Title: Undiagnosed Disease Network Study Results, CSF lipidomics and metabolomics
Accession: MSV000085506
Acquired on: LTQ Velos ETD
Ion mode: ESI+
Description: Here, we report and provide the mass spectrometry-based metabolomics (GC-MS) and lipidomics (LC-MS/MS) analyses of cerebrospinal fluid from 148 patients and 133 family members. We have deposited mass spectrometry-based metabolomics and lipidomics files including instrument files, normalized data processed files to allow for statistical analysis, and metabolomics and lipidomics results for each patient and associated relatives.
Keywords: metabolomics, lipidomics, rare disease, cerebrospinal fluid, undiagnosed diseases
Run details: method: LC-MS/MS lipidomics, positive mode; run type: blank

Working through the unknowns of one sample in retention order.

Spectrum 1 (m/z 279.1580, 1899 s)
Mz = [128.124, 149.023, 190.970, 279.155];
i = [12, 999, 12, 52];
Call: Ion C16H23O4+, likely [M+H]+ of C16H22O4; structure open. Likely class: Benzene and substituted derivatives. (p = 0.83).
Ranked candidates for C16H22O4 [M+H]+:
Dibutyl phthalate, CCCCOC(=O)c1ccccc1C(=O)OCCCC 34%
Diisobutyl phthalate, CC(C)COC(=O)c1ccccc1C(=O)OCC(C)C 3%
Octyl hydrogen phthalate, CCCCCCCCOC(=O)c1ccccc1C(=O)O 3%
none of these 60%
Peak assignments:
149.023 = C8H5O3+

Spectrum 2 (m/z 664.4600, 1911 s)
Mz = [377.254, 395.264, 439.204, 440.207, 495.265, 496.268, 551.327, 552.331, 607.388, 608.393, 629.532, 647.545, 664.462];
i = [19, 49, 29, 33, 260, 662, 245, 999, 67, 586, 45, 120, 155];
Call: Ranked ion formulas (unconfirmed): C41H62NO6+, score 0.09.

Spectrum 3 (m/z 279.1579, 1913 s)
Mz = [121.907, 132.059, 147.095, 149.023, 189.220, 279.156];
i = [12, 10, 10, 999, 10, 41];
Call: Ion C16H23O4+, likely [M+H]+ of C16H22O4; structure open. (p = 0.83).
Ranked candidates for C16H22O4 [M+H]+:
Dibutyl phthalate, CCCCOC(=O)c1ccccc1C(=O)OCCCC 34%
Diisobutyl phthalate, CC(C)COC(=O)c1ccccc1C(=O)OCC(C)C 4%
Octyl hydrogen phthalate, CCCCCCCCOC(=O)c1ccccc1C(=O)O 4%
none of these 58%
Peak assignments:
149.023 = C8H5O3+

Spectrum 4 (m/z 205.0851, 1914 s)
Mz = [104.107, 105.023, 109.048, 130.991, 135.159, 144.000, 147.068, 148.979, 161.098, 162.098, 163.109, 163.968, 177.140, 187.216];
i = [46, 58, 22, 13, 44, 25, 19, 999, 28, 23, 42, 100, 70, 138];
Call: Best ion formula, uncertain: C12H13O3+. This scan alone may not settle the call. Some main peaks are unassigned, so the spectrum may be mixed.

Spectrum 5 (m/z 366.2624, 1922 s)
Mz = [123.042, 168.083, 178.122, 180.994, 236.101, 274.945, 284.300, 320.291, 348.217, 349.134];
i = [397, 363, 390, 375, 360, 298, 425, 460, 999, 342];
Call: Best ion formula, uncertain: C21H36NO4+. This scan alone may not settle the call.

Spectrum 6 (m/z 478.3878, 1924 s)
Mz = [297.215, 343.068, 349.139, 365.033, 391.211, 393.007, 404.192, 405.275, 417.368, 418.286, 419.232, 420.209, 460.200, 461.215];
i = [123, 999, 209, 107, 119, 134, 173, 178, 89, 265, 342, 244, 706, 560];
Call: Best ion formula, uncertain: C29H52NO4+. This scan alone may not settle the call. Some main peaks are unassigned, so the spectrum may be mixed.

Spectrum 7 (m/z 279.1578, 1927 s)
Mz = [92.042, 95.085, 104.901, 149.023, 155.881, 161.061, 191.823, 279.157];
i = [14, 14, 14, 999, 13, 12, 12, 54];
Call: Ion C16H23O4+, likely [M+H]+ of C16H22O4; structure open. (p = 0.85).
Ranked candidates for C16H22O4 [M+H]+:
Dibutyl phthalate, CCCCOC(=O)c1ccccc1C(=O)OCCCC 30%
Octyl hydrogen phthalate, CCCCCCCCOC(=O)c1ccccc1C(=O)O 3%
Diisobutyl phthalate, CC(C)COC(=O)c1ccccc1C(=O)OCC(C)C 3%
none of these 64%
Peak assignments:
149.023 = C8H5O3+
279.157 = C16H23O4+ (precursor)

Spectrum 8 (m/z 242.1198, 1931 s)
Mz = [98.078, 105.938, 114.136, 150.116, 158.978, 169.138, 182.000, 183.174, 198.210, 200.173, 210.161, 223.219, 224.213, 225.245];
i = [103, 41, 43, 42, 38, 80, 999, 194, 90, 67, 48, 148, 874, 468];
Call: Best ion formula, uncertain: C12H20NO2S+. This scan alone may not settle the call. Some main peaks are unassigned, so the spectrum may be mixed.

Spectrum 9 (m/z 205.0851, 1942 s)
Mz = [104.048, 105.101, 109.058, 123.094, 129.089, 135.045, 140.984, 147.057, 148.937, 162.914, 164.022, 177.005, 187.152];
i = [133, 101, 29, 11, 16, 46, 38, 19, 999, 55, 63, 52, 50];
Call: Best ion formula, uncertain: C12H13O3+. This scan alone may not settle the call. Some main peaks are unassigned, so the spectrum may be mixed.

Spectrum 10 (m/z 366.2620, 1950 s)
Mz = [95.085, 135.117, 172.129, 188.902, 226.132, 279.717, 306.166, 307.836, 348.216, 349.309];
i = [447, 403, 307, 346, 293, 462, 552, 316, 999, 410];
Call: Best ion formula, uncertain: C21H36NO4+. This scan alone may not settle the call.

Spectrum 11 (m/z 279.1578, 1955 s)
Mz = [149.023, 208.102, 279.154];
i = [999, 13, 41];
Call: The ion is C16H23O4+. This scan alone may not settle the call. (p = 0.94).
Ranked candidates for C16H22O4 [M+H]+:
Dibutyl phthalate, CCCCOC(=O)c1ccccc1C(=O)OCCCC 22%
Diisobutyl phthalate, CC(C)COC(=O)c1ccccc1C(=O)OCC(C)C 5%
Octyl hydrogen phthalate, CCCCCCCCOC(=O)c1ccccc1C(=O)O 4%
none of these 69%
Peak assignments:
149.023 = C8H5O3+

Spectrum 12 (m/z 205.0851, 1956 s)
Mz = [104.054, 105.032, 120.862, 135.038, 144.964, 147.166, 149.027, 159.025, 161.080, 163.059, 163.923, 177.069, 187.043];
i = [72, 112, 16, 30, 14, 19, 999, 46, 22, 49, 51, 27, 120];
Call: Best ion formula, uncertain: C12H13O3+. This scan alone may not settle the call. Some main peaks are unassigned, so the spectrum may be mixed.

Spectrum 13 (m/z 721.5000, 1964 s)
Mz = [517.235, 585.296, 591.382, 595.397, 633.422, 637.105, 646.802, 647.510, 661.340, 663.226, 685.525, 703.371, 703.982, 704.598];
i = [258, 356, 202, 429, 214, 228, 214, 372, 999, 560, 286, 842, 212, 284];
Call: Neutral losses: HCl to 685.525.

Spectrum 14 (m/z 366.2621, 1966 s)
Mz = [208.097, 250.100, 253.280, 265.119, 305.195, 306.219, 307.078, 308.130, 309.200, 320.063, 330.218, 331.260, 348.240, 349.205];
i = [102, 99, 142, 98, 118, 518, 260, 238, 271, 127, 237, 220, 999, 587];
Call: Best ion formula, uncertain: C21H36NO4+. This scan alone may not settle the call. Some main peaks are unassigned, so the spectrum may be mixed.

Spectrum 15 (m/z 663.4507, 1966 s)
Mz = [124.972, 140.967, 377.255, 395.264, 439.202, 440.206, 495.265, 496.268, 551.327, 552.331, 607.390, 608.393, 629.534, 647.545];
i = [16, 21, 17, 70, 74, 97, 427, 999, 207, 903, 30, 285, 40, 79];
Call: The ion is C42H64O4P+. Some main peaks are unassigned, so the spectrum may be mixed.

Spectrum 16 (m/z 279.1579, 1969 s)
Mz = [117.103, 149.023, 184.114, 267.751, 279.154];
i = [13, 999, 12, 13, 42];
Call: Ion C16H23O4+, likely [M+H]+ of C16H22O4; structure open. Likely class: Benzene and substituted derivatives. (p = 0.77).
Ranked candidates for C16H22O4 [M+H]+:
Octyl hydrogen phthalate, CCCCCCCCOC(=O)c1ccccc1C(=O)O 30%
none of these 70%
Peak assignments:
149.023 = C8H5O3+

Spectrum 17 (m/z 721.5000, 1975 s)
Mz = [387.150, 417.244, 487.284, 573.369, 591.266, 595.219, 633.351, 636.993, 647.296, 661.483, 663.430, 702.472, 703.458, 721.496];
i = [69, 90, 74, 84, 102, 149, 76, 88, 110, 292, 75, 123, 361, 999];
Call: Neutral losses: C2H4O2 to 661.483.

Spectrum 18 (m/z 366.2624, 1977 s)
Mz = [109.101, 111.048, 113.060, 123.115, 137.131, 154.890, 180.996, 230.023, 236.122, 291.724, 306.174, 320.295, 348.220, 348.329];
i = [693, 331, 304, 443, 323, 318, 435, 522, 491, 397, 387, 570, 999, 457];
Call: Best ion formula, uncertain: C21H36NO4+. This scan alone may not settle the call.

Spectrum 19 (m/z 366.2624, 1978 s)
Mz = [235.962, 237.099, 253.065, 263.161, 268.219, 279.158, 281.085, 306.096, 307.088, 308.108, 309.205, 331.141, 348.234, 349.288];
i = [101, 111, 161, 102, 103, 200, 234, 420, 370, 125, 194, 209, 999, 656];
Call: Best ion formula, uncertain: C21H36NO4+. This scan alone may not settle the call. Some main peaks are unassigned, so the spectrum may be mixed.

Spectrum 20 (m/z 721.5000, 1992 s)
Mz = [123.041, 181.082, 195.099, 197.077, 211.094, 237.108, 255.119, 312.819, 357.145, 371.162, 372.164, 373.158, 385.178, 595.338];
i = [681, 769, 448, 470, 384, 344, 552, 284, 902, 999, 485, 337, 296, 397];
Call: Ranked ion formulas (unconfirmed): C40H69N2O9+, score 0.23.

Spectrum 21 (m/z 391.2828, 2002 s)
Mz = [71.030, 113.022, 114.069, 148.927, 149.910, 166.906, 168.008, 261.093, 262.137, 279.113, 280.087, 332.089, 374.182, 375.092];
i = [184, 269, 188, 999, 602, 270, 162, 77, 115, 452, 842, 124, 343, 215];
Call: Best ion formula, uncertain: C24H39O4+. This scan alone may not settle the call. Some main peaks are unassigned, so the spectrum may be mixed.

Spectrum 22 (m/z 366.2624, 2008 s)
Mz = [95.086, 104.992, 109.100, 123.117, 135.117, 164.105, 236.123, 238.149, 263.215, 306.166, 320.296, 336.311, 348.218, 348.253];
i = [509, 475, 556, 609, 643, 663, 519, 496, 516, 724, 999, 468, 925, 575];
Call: Best ion formula, uncertain: C21H36NO4+. This scan alone may not settle the call.

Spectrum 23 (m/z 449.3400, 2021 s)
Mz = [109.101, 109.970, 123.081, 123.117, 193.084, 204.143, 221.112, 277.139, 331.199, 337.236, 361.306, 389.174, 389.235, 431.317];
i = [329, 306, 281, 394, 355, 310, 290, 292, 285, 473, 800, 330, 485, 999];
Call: Fragments with one fitting formula: 123.117 C9H15+, 109.101 C8H13+.

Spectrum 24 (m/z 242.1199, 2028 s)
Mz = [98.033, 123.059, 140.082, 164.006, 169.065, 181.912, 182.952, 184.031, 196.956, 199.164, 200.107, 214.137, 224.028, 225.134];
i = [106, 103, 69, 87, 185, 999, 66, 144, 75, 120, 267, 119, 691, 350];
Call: Best ion formula, uncertain: C12H20NO2S+. This scan alone may not settle the call. Some main peaks are unassigned, so the spectrum may be mixed.

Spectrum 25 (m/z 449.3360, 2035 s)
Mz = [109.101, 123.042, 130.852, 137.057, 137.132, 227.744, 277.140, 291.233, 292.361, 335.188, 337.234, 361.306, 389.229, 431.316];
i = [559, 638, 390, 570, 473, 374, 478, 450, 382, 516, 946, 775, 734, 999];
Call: Best ion formula, uncertain: C26H45N2O4+. This scan alone may not settle the call.
